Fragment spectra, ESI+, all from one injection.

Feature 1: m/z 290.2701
59.0613 7
70.0660 7 C4H8N+
83.0497 4 C5H7O+
85.0292 23 C4H5O2+
86.0325 9
88.0765 15 C4H10NO+
102.0921 10 C5H12NO+
113.0005 11
127.0158 4
144.0812 9
156.0451 4
159.0808 5
188.0711 8
199.0506 6
216.0662 13
228.2327 45 C14H30NO+ (loss of C2H6O2)
229.2359 5
230.0448 4
231.0768 5
259.0721 5
272.2595 4 C16H34NO2+ (loss of H2O)
290.2695 100 C16H36NO3+ (precursor)
Assignment: Tentative composition C16H36NO3+. A better scan would help confirm this. (p = 0.70). Retention 115 s.

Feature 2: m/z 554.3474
59.0613 59
60.0817 8 C3H10N+
73.0292 4
86.0972 22 C5H12N+
88.1128 11 C5H14N+
89.0605 3
102.0921 7 C5H12NO+
102.1283 13 C6H16N+
104.1076 59 C5H14NO+
125.0002 9 C2H6O4P+
184.0738 100
518.3289 15 C26H49NO7P+ (loss of 2 H2O)
536.3347 25 C26H51NO8P+ (loss of H2O)
537.3373 5
554.3459 8 C26H53NO9P+ (precursor)
Assignment: A weak lead: PC 18:0;O, C26H52NO9P, [M+H]+. (p = 0.53). Retention 115 s.

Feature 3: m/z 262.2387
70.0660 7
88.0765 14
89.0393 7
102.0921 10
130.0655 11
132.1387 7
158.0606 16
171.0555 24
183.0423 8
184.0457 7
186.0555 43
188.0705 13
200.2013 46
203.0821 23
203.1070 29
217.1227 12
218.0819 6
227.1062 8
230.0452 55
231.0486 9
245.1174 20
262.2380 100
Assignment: Tentative composition C14H32NO3+. A better scan would help confirm this. Much of the strong signal is not assigned to this ion. Retention 115 s.

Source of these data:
Organism: Homo sapiens
Mass spectrometer: Q-Exactive
Preparation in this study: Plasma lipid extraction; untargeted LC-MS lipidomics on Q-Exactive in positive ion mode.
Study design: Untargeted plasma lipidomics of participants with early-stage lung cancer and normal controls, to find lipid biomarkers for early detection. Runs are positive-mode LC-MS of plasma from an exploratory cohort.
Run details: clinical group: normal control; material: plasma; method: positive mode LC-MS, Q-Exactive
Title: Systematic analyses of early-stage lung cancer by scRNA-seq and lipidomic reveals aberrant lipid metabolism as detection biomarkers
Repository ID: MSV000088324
